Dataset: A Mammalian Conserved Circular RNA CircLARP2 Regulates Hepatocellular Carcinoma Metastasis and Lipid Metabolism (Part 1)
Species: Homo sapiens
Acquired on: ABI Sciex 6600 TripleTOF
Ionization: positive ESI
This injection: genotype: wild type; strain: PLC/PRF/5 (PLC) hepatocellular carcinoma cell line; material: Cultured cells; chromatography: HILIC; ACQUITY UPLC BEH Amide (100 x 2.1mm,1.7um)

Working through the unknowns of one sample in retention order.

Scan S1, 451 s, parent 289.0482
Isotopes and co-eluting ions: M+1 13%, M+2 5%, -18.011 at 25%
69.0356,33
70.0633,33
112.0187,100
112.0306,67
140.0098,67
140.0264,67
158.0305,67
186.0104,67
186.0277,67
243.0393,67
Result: Ion C10H13N2O6S+, likely [M+H]+ of C10H12N2O6S; structure open. Class: Carboxylic acids and derivatives. This scan alone may not settle the call. Confidence 0.84.

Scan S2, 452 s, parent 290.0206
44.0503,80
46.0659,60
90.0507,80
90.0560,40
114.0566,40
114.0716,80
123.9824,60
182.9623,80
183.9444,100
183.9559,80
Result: Low-mass fragments fit 90.0560 C3H8NO2+, 46.0659 C2H8N+, 44.0503 C2H6N+. No formula scored well. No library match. The spectrum may be mixed.

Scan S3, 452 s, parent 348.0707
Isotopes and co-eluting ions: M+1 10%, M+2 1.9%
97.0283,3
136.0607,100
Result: Tentatively adenosine 5'-monophosphate, Nc1ncnc2c1ncn2C1OC(COP(=O)(O)O)C(O)C1O or a related isomer (C10H14N5O7P, [M+H]+). Confidence 0.64.
Structure candidates for C10H14N5O7P [M+H]+, most likely first: adenosine 5'-monophosphate, Nc1ncnc2c1ncn2C1OC(COP(=O)(O)O)C(O)C1O (48%); something else (52%)

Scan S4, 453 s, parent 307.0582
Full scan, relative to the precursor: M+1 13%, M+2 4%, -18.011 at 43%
112.0203,45 C5H6NS+
116.0144,31
140.0131,63
158.0234,42
168.0085,11
186.0220,100 C7H8NO3S+
197.0477,19 C6H13O5S+
214.0087,12
215.0461,21
243.0437,95 C9H11N2O4S+ loss of CH2O2 + H2O
Result: Ion C10H15N2O7S+, likely [M+H]+ of C10H14N2O7S; structure open. Class: Carboxylic acids and derivatives. This scan alone may not settle the call. Confidence 0.91.

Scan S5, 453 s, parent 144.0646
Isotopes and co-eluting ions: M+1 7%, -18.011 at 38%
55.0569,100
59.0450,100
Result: Best ion formula, uncertain: C6H10NO3+. This scan alone may not settle the call. Some main peaks are unassigned, so the spectrum may be mixed.

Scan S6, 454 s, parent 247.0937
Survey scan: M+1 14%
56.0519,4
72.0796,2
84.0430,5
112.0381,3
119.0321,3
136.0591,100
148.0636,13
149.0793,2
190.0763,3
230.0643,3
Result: The ion is C10H11N6O2+. This scan alone may not settle the call. Some main peaks are unassigned, so the spectrum may be mixed.

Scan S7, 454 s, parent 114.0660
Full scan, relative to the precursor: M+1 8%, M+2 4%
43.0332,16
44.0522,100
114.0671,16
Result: The ion is C4H8N3O+. Another ion of the same compound would help confirm this. Some main peaks are unassigned, so the spectrum may be mixed.

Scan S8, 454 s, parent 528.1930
97.0297,6
98.0567,6
126.0501,6
127.0397,19 C6H7O3+
138.0514,52
141.1027,6
144.0558,6
168.0651,32 C8H10NO3+
186.0738,32
204.0945,100
Result: The ion is C20H34NO15+. Class: Organooxygen compounds. This scan alone may not settle the call. Confidence 0.97.

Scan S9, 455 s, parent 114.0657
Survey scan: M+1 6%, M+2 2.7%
43.0304,20
44.0112,20
44.0503,100 C2H6N+ loss of C2H2N2O
Result: The ion is C4H8N3O+. Possibly formed in the source. Confidence 1.00.

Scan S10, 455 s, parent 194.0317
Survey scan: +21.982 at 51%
44.0494,52 C2H6N+
58.0643,13 C3H8N+
58.9921,26
60.9936,26
86.0699,26 C3H8N3+
100.0230,39
107.0497,39
114.0671,100 C4H8N3O+ loss of HPO3
122.9956,39
135.0383,52
Result: The ion is C4H9N3O4P+. Confidence 0.93.
Structure candidates, most likely first: Phosphocreatine, CN(CC(=O)O)C(=N)NP(=O)(O)O as [M+H-H2O]+ (30%); Phosphocreatinine, CN1CC(=O)NC1=NP(=O)(O)O as [M+H]+ (30%); something else (40%)

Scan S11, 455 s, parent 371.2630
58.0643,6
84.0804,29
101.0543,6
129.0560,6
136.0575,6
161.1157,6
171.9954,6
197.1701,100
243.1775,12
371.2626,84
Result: Low-mass fragments fit 84.0804 C5H10N+, 58.0643 C3H8N+. No formula scored well. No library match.

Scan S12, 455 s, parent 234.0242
41.0398,2
56.0498,11 C3H6N+
57.0303,2
78.0303,3
80.0479,11 C3H7NNa+
83.0387,5
84.0443,10 C4H6NO+
106.0257,5
123.0563,100
136.0428,17
Result: Likely Phosphocreatine, CN(CC(=O)O)C(=N)NP(=O)(O)O (C4H10N3O5P, [M+Na]+). Class: Carboxylic acids and derivatives. Another ion of the same compound would help confirm this. Confidence 0.74. The spectrum may be mixed.

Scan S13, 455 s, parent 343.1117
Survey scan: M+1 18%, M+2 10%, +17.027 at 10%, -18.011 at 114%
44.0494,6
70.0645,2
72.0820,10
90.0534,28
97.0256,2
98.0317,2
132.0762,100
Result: Low-mass fragments fit 90.0534 C3H8NO2+, 72.0820 C4H10N+, 44.0494 C2H6N+. No formula scored well. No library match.

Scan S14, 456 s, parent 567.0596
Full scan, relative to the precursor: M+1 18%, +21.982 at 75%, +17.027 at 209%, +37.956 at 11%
97.0214,50
97.0325,100
114.0656,25
273.9856,25 C5H10NO8P2+
348.0722,50
Result: Tentatively Uridine diphosphate glucose, O=c1nc(O)ccn1C1OC(COP(=O)(O)OP(=O)(O)OC2OC(CO)C(O)C(O)C2O)C(O)C1O or a related isomer (C15H24N2O17P2, [M+H]+). Class: Pyrimidine nucleotides. This scan alone may not settle the call. Confidence 0.58.
Structure candidates for C15H24N2O17P2 [M+H]+, most likely first: Uridine diphosphate glucose, O=c1nc(O)ccn1C1OC(COP(=O)(O)OP(=O)(O)OC2OC(CO)C(O)C(O)C2O)C(O)C1O (58%); O=c1ccn(C2OC(COP(=O)(O)OP(=O)(O)OC3OC(C(O)CO)C(O)C3O)C(O)C2O)c(=O)[nH]1 (4%); O=c1ccn(C2OC(COP(=O)(O)OP(=O)(O)OCC3(O)OC(CO)C(O)C3O)C(O)C2O)c(=O)[nH]1 (3%); O=CC(O)C(O)C(O)C(CO)OP(=O)(OCC1OC(n2ccc(=O)[nH]c2=O)C(O)C1O)OP(=O)(O)O (3%); O=c1ccn(C2OC(COP(=O)(OC3OC(CO)C(O)C(O)C3O)OP(=O)(O)O)C(O)C2O)c(=O)[nH]1 (3%); something else (29%)

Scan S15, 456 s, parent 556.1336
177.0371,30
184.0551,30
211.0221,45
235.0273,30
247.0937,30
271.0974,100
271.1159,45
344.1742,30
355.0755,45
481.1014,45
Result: Mass differences fit C2H5NO2 to 481.1014. No formula scored well. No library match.
